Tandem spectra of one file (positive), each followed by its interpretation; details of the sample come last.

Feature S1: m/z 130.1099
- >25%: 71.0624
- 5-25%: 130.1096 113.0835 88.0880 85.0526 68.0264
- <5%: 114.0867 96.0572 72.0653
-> Tentative composition C4H12N5+. This scan alone may not settle the call. Some main peaks are unassigned, so the spectrum may be mixed. RT 0.2 min.

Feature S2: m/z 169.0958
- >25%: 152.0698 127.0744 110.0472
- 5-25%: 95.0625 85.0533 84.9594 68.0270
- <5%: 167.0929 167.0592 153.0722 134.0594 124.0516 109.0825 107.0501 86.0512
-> Tentative composition C6H14N2NaO2+. Another ion of the same compound would help confirm this. RT 0.3 min.
Peak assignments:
m/z 127.0744 C5H12NaO2+ (CH2N2 lost)
m/z 152.0698 C6H11NNaO2+ (NH3 lost)

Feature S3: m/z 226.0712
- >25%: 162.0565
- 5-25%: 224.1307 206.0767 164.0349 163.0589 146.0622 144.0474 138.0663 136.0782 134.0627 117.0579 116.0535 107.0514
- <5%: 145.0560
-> Tentative composition C10H12NO5+. Another ion of the same compound would help confirm this. RT 0.5 min.
Peak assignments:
m/z 146.0622 C9H8NO+ (CH4O4 lost)
m/z 162.0565 C9H8NO2+ (CH2O2 + H2O lost)
m/z 164.0349 C8H6NO3+ (C2H6O2 lost)

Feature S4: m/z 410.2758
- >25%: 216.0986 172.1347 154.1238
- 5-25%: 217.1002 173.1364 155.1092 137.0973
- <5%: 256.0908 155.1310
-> Formula: undetermined. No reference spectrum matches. RT 1.1 min.

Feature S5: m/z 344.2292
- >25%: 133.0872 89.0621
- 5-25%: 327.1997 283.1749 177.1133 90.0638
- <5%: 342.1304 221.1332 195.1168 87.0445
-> Ion formula C14H34NO8+; adduct and structure open. Another ion of the same compound would help confirm this. RT 2.6 min.
Peak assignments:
m/z 133.0872 C6H13O3+
m/z 177.1133 C8H17O4+

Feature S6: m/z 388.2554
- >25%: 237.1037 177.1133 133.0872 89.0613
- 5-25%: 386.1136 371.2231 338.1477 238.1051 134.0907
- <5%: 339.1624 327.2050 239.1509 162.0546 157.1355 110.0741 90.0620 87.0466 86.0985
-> Likely Octaethylene glycol, OCCOCCOCCOCCOCCOCCOCCOCCO (C16H34O9, [M+NH4]+). Likely class: Organooxygen compounds. RT 2.8 min.
Ranked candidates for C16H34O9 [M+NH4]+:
0.83 Octaethylene glycol, OCCOCCOCCOCCOCCOCCOCCOCCO
0.17 none of these
Peak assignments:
m/z 89.0613 C4H9O2+
m/z 133.0872 C6H13O3+
m/z 177.1133 C8H17O4+
m/z 239.1509 C10H23O6+

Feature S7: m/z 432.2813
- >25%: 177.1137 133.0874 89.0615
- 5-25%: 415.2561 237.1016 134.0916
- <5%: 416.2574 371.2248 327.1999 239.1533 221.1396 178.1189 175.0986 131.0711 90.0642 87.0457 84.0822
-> Likely Nonaethylene glycol, OCCOCCOCCOCCOCCOCCOCCOCCOCCO (C18H38O10, [M+NH4]+). Likely class: Organooxygen compounds. RT 3.0 min.
Ranked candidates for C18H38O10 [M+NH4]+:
0.87 Nonaethylene glycol, OCCOCCOCCOCCOCCOCCOCCOCCOCCO
0.13 none of these
Peak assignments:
m/z 89.0615 C4H9O2+
m/z 133.0874 C6H13O3+
m/z 177.1137 C8H17O4+
m/z 221.1396 C10H21O5+
m/z 415.2561 C18H39O10+ (NH3 lost)

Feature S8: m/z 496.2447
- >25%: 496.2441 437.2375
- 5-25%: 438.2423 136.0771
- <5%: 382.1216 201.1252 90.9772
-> Tentative composition C27H34N3O6+. This scan alone may not settle the call. RT 3.2 min.

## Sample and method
Species: Homo sapiens
Mass spectrometer: maXis
Preparation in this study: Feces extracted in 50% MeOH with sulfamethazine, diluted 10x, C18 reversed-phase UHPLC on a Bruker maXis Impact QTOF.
Treatment: with buffer
Material: feces
Clinical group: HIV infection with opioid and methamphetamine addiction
Method: C18 RP-UHPLC, Bruker maXis Impact
Extract: 50% methanol
Project: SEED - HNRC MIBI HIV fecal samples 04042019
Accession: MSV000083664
